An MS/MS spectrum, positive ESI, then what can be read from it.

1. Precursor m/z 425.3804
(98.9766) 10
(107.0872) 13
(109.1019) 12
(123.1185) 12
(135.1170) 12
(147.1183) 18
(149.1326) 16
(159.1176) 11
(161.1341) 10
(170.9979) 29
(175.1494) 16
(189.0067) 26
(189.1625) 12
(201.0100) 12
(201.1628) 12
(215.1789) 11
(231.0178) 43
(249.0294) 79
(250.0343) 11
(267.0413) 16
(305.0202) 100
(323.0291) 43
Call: By mass alone: 161.1341 C12H17+, 159.1176 C12H15+, 149.1326 C11H17+, 147.1183 C11H15+, 135.1170 C10H15+, 109.1019 C8H13+. Retention time: 357 s.

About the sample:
Source given for the study: food metagenome
Acquired on: maXis
This injection: material: beverage; food category: beverage_nonalcoholic; method: C18 reverse phase UHPLC, ESI positive, Bruker maXis impact HD; setting: liquid; extract: ethanol-water (9:1)
Study: GFOP - Food - Beverage - Data set 1
Accession: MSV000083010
